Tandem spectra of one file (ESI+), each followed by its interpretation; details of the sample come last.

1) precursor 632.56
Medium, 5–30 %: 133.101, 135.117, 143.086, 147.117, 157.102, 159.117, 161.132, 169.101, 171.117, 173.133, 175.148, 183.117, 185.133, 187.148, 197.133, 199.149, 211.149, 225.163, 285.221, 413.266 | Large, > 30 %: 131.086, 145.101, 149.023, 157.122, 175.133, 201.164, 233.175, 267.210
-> Low-mass fragments fit 173.133 C13H17+, 171.117 C13H15+, 169.101 C13H13+, 157.102 C12H13+, 147.117 C11H15+, 143.086 C11H11+, 135.117 C10H15+, 131.086 C10H11+. Formula: undetermined. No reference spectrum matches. Elutes at 60.6 min.

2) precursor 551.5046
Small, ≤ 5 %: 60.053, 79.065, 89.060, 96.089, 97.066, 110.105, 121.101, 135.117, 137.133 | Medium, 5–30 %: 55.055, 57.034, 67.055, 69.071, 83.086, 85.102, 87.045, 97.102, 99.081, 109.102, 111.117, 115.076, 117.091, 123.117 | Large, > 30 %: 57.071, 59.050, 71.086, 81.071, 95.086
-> Low-mass fragments fit 123.117 C9H15+, 117.091 C6H13O2+, 115.076 C6H11O2+, 111.117 C8H15+, 109.102 C8H13+, 99.081 C6H11O+, 97.102 C7H13+, 95.086 C7H11+, 87.045 C4H7O2+, 85.102 C6H13+, 83.086 C6H11+, 81.071 C6H9+, 71.086 C5H11+, 69.071 C5H9+, 67.055 C5H7+, 57.034 C3H5O+. Formula: undetermined. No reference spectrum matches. Elutes at 60.6 min.

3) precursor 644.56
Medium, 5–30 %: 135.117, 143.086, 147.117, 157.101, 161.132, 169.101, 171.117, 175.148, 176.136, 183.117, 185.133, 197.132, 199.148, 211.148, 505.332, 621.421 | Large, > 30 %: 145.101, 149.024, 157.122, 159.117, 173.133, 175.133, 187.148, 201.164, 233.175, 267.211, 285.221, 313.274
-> Low-mass fragments fit 173.133 C13H17+, 171.117 C13H15+, 169.101 C13H13+, 159.117 C12H15+, 157.101 C12H13+, 145.101 C11H13+, 143.086 C11H11+, 135.117 C10H15+. Formula: undetermined. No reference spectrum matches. Elutes at 60.6 min.

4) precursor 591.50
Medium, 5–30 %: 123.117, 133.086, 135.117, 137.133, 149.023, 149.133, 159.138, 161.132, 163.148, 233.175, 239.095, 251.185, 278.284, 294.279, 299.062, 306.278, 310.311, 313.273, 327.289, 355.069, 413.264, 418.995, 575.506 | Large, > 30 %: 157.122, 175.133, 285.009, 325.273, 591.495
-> Low-mass fragments fit 149.133 C11H17+, 137.133 C10H17+, 135.117 C10H15+, 123.117 C9H15+. Formula: undetermined. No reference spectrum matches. Elutes at 60.7 min.

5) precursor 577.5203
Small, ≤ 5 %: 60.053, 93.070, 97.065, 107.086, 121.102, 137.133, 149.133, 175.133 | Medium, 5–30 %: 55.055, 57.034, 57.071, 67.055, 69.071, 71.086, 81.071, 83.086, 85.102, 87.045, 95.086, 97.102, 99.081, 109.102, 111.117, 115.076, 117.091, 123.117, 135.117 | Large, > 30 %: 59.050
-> Low-mass fragments fit 135.117 C10H15+, 123.117 C9H15+, 117.091 C6H13O2+, 115.076 C6H11O2+, 111.117 C8H15+, 109.102 C8H13+, 99.081 C6H11O+, 97.102 C7H13+, 95.086 C7H11+, 87.045 C4H7O2+, 85.102 C6H13+, 83.086 C6H11+, 81.071 C6H9+, 71.086 C5H11+, 69.071 C5H9+, 67.055 C5H7+, 59.050 C3H7O+. Formula: undetermined. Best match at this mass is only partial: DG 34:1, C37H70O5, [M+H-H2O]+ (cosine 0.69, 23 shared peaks). Elutes at 60.7 min.

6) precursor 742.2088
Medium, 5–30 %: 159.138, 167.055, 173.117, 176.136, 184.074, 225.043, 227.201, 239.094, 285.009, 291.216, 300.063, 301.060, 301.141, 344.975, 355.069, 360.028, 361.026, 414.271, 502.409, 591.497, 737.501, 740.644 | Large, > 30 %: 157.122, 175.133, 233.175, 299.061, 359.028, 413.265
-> Likely siloxane background ion. Estimated probability 0.95. Elutes at 60.7 min.

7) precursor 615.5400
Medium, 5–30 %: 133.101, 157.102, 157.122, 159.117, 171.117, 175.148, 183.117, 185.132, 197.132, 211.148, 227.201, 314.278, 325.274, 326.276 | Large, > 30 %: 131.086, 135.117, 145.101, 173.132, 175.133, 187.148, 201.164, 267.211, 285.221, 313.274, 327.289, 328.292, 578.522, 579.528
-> Low-mass fragments fit 171.117 C13H15+, 159.117 C12H15+, 157.102 C12H13+, 145.101 C11H13+, 135.117 C10H15+, 131.086 C10H11+. Formula: undetermined. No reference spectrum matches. Elutes at 60.7 min.

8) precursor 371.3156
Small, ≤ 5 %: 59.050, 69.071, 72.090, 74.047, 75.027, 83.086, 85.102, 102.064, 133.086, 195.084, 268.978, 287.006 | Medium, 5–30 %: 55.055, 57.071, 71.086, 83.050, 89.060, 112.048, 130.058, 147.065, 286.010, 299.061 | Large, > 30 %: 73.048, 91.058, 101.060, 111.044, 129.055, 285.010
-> Low-mass fragments fit 129.055 C6H9O3+, 111.044 C6H7O2+, 101.060 C5H9O2+, 89.060 C4H9O2+, 83.050 C5H7O+, 71.086 C5H11+, 55.055 C4H7+. Commonly read as 89.060 (polyethylene glycol unit), though other structures fit. Formula: undetermined. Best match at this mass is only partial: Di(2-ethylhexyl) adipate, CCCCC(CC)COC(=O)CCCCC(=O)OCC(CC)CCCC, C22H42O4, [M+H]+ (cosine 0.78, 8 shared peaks). Elutes at 60.7 min.

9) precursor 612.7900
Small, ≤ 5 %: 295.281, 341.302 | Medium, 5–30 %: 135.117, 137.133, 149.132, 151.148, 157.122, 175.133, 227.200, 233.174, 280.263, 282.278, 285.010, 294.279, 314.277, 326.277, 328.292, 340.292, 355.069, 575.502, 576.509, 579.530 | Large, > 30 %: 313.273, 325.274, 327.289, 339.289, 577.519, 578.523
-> Low-mass fragments fit 137.133 C10H17+, 135.117 C10H15+. Formula: undetermined. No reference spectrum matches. Elutes at 60.7 min.

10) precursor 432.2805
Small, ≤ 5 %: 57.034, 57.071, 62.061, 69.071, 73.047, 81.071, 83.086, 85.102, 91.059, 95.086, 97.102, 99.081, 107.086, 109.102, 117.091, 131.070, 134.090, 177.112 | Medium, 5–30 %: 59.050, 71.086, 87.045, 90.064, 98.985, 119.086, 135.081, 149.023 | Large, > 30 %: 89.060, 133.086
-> Low-mass fragments fit 119.086 C9H11+, 89.060 C4H9O2+, 87.045 C4H7O2+, 71.086 C5H11+, 59.050 C3H7O+. Commonly read as 89.060 (polyethylene glycol unit), though other structures fit. Formula: undetermined. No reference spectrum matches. Elutes at 60.7 min.

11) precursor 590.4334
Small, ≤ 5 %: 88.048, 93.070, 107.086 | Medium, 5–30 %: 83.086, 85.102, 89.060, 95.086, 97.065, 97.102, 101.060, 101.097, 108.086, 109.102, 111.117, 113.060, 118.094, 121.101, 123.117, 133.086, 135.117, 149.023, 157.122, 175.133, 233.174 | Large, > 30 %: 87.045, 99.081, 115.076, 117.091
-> Low-mass fragments fit 135.117 C10H15+, 123.117 C9H15+, 121.101 C9H13+, 117.091 C6H13O2+, 115.076 C6H11O2+, 113.060 C6H9O2+, 111.117 C8H15+, 109.102 C8H13+, 101.097 C6H13O+, 101.060 C5H9O2+, 99.081 C6H11O+, 97.102 C7H13+, 97.065 C6H9O+, 95.086 C7H11+, 89.060 C4H9O2+, 87.045 C4H7O2+, 85.102 C6H13+, 83.086 C6H11+. Formula: undetermined. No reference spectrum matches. Elutes at 60.7 min.

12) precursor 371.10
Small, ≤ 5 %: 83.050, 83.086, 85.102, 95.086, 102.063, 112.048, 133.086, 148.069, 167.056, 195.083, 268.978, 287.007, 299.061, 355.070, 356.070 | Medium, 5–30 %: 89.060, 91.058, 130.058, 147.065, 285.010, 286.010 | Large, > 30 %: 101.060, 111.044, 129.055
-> Low-mass fragments fit 129.055 C6H9O3+, 111.044 C6H7O2+, 101.060 C5H9O2+, 89.060 C4H9O2+. Formula: undetermined. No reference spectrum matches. Elutes at 60.7 min.

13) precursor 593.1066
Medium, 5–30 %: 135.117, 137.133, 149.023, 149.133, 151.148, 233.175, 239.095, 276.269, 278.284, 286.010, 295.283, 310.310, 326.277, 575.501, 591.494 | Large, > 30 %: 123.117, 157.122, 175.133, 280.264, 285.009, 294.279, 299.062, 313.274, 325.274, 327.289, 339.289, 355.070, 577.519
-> Low-mass fragments fit 149.133 C11H17+, 137.133 C10H17+, 135.117 C10H15+, 123.117 C9H15+. Formula: undetermined. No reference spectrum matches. Elutes at 60.8 min.

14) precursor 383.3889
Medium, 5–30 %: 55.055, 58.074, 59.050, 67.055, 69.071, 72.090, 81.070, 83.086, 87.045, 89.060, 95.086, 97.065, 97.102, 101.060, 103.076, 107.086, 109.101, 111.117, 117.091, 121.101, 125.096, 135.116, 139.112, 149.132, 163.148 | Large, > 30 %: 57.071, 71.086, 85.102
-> Low-mass fragments fit 125.096 C8H13O+, 121.101 C9H13+, 117.091 C6H13O2+, 111.117 C8H15+, 109.101 C8H13+, 107.086 C8H11+, 103.076 C5H11O2+, 101.060 C5H9O2+, 97.102 C7H13+, 97.065 C6H9O+, 95.086 C7H11+, 89.060 C4H9O2+, 87.045 C4H7O2+, 85.102 C6H13+, 83.086 C6H11+, 81.070 C6H9+, 71.086 C5H11+, 69.071 C5H9+, 67.055 C5H7+. Commonly read as 89.060 (polyethylene glycol unit), though other structures fit. Formula: undetermined. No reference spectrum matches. Elutes at 60.8 min.

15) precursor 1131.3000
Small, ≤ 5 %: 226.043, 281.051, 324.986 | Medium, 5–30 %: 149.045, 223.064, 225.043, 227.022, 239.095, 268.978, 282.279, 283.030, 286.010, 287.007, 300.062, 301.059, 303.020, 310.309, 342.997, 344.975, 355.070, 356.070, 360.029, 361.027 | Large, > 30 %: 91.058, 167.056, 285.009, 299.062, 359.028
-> Likely siloxane background ion. Estimated probability 0.95. Elutes at 60.8 min.

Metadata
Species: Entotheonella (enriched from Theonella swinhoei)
Acquired on: Q Exactive
Data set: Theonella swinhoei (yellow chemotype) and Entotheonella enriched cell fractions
